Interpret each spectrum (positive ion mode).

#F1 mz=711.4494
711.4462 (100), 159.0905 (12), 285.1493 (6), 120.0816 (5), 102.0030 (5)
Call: Tentative composition C43H59N4O5+. (p = 0.55). RT = 4.7 min.
Structure candidates for C43H58N4O5 [M+H]+, most likely first: CCCCCC=CCC=CCC=CCCCCCCC(=O)NC(Cc1c[nH]c2ccccc12)C(=O)NC(Cc1ccccc1)C(=O)NC(C)C(=O)O (in silico) (0.10) | not listed (0.90)

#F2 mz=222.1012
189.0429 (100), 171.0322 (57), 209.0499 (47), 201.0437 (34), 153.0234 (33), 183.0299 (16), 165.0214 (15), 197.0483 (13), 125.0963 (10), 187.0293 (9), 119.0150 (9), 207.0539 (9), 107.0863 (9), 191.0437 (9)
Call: Unassigned. RT = 4.3 min

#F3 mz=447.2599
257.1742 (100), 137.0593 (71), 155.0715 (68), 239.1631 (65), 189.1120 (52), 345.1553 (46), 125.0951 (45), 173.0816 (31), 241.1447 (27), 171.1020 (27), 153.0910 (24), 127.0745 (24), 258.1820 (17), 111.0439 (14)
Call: Candidate ion formulas, none certain: C23H35N4O5+ (91% of fragment height). RT = 5.0 min

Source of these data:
Source: Homo sapiens
Acquired on: maXis
Study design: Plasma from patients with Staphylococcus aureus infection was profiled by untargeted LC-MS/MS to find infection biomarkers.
Material: plasma
Project: S aureus infection biomarkers
